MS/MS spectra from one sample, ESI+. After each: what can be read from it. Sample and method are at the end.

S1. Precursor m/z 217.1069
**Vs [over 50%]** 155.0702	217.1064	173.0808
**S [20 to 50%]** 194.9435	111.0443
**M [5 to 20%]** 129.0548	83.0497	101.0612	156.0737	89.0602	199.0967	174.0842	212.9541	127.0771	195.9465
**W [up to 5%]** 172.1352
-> [M+H]+ of C10H16O5; best candidate, uncertain: Lactone G (AA-DEG), O=C1CCCCC(=O)OCCOCCO1. This scan alone may not settle the call. Elutes at 14 s.
Chance of each structure for C10H16O5 [M+H]+: Lactone G (AA-DEG), O=C1CCCCC(=O)OCCOCCO1, p=0.53; something else, p=0.47

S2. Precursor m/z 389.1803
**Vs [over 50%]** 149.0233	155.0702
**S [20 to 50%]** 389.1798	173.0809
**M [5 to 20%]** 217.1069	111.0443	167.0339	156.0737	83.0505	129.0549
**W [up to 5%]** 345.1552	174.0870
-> Peaks explained: 173.0809 C8H13O4+, 155.0702 C8H11O3+, 149.0233 C8H5O3+. [M+H]+ of C18H28O9; best candidate, uncertain: 1,4,7,14,17-pentaoxacyclotricosane-8,13,18,23-tetrone, O=C1CCCCC(=O)OCCOC(=O)CCCCC(=O)OCCOCCO1. Elutes at 8 s.
Chance of each structure for C18H28O9 [M+H]+: 1,4,7,14,17-pentaoxacyclotricosane-8,13,18,23-tetrone, O=C1CCCCC(=O)OCCOC(=O)CCCCC(=O)OCCOCCO1, p=0.65; something else, p=0.35

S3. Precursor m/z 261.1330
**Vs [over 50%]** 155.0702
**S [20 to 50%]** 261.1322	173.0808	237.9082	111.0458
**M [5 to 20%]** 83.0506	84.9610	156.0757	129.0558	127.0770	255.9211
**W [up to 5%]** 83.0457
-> Likely magnesium adduct ion: MgC12H19N3O2+. Elutes at 15 s.

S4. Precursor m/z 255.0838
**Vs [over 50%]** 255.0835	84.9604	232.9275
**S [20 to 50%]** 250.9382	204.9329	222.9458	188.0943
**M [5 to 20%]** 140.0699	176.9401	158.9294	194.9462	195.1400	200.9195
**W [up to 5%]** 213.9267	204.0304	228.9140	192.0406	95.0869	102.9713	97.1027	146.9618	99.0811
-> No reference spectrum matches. No confident formula. Low-mass fragments fit 97.1027 C7H13+, 95.0869 C7H11+. Elutes at 22 s.

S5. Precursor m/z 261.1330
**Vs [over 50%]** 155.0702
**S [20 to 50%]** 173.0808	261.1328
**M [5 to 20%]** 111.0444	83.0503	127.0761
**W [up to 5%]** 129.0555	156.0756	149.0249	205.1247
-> Likely magnesium adduct ion: MgC12H19N3O2+. Elutes at 9 s.

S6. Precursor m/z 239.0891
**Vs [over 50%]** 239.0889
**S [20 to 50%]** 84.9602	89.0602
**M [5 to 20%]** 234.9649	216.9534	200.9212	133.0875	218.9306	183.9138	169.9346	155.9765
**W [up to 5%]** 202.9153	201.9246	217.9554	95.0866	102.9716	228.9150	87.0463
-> Reads as inorganic or metal-containing ion. This scan alone may not settle the call. Elutes at 22 s.

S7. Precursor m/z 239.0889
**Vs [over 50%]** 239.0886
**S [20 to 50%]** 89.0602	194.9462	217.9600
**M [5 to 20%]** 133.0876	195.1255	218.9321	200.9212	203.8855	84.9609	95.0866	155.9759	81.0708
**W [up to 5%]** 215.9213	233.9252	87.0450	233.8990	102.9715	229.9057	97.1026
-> The ion is C10H16NaO5+. Another ion of the same compound would help confirm this. Elutes at 17 s.

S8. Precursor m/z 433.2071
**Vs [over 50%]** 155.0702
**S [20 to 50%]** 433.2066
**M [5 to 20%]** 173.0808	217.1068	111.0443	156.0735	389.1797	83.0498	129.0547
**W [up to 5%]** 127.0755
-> Assigned ions: 217.1068 C10H17O5+, 173.0808 C8H13O4+, 155.0702 C8H11O3+, 111.0443 C6H7O2+. [M+H]+ of C20H32O10; best candidate, uncertain: 1,4,7,14,17,20-hexaoxacyclohexacosane-8,13,21,26-tetrone, O=C1CCCCC(=O)OCCOCCOC(=O)CCCCC(=O)OCCOCCO1. Likely class: Carboxylic acids and derivatives. Elutes at 13 s.
Chance of each structure for C20H32O10 [M+H]+: 1,4,7,14,17,20-hexaoxacyclohexacosane-8,13,21,26-tetrone, O=C1CCCCC(=O)OCCOCCOC(=O)CCCCC(=O)OCCOCCO1, p=0.67; something else, p=0.33

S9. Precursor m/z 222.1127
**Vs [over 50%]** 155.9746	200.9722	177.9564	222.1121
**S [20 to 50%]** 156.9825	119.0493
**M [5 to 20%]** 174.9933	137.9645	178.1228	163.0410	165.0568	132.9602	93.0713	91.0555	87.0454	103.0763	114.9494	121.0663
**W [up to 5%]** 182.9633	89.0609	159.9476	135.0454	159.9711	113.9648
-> The ion is C12H16NO3+. This scan alone may not settle the call. Some main peaks are unassigned, so the spectrum may be mixed. Elutes at 16 s.

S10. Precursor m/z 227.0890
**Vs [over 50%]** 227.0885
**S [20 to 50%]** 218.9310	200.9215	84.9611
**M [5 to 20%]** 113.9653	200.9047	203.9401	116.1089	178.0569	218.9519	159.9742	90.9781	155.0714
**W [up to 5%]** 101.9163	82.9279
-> Reads as inorganic or metal-containing ion. This scan alone may not settle the call. Elutes at 22 s.

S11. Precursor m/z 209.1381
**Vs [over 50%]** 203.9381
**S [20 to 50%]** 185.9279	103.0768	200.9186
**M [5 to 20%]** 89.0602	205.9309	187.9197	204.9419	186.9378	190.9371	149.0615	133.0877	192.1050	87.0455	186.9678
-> Fragment formulas: 133.0877 C6H13O3+, 103.0768 C5H11O2+, 89.0602 C4H9O2+, 87.0455 C4H7O2+. The ion is C9H21O5+. Some main peaks are unassigned, so the spectrum may be mixed. Elutes at 15 s.

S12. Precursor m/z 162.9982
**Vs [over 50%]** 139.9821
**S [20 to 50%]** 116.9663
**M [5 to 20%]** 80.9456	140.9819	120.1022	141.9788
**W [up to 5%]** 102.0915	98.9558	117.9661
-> Reads as inorganic or metal-containing ion. Elutes at 19 s.

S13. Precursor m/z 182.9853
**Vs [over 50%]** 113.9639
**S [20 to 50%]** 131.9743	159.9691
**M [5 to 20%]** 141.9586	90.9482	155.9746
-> Reads as inorganic or metal-containing ion. Elutes at 17 s.

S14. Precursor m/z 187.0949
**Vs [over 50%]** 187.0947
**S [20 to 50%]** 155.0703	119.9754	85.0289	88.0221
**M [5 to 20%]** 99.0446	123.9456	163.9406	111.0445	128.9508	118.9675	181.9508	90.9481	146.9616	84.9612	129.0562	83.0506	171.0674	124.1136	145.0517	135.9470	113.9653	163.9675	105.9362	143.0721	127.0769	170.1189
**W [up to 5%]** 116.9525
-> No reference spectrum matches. No confident formula. Mass differences fit CH4O to 155.0703. Elutes at 20 s.

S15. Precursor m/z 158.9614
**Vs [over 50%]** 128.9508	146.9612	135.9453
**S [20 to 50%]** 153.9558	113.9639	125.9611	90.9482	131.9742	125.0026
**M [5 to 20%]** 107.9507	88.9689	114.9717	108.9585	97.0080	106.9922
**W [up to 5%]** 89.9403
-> Reads as inorganic or metal-containing ion. Elutes at 11 s.

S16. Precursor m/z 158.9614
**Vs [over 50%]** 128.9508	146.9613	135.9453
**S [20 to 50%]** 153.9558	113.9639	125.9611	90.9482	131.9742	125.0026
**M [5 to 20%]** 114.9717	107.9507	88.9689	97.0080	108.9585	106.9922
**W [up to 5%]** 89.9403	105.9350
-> Reads as inorganic or metal-containing ion. Elutes at 17 s.

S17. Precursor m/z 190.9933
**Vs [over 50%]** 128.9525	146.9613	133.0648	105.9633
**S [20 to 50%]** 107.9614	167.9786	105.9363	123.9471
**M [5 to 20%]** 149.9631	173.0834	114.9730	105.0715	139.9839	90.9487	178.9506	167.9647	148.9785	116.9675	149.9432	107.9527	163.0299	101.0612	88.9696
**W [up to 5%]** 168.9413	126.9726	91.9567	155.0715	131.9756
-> Reads as inorganic or metal-containing ion. Elutes at 19 s.

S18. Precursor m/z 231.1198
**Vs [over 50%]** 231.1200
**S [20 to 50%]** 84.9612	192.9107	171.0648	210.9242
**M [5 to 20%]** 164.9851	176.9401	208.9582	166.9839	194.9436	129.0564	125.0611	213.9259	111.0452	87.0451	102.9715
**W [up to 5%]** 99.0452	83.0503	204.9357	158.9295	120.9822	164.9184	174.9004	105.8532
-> Ion formula probably C9H20NaO5+. This scan alone may not settle the call. Elutes at 17 s.

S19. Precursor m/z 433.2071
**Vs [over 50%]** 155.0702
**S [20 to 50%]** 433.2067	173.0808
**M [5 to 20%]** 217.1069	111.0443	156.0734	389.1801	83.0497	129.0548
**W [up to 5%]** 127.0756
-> Fragments: 217.1069 C10H17O5+, 173.0808 C8H13O4+, 155.0702 C8H11O3+, 111.0443 C6H7O2+. [M+H]+ of C20H32O10; best candidate, uncertain: 1,4,7,14,17,20-hexaoxacyclohexacosane-8,13,21,26-tetrone, O=C1CCCCC(=O)OCCOCCOC(=O)CCCCC(=O)OCCOCCO1. Likely class: Carboxylic acids and derivatives. Elutes at 18 s.
Chance of each structure for C20H32O10 [M+H]+: 1,4,7,14,17,20-hexaoxacyclohexacosane-8,13,21,26-tetrone, O=C1CCCCC(=O)OCCOCCOC(=O)CCCCC(=O)OCCOCCO1, p=0.67; something else, p=0.33

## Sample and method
Species: Homo sapiens
Mass spectrometer: Q Exactive
Study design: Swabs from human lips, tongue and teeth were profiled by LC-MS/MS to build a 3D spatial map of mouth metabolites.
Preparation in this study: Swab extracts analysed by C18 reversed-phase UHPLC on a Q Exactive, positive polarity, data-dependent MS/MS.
Material: mouth swab
Method: C18 RP-UHPLC, Q Exactive, positive mode
Title: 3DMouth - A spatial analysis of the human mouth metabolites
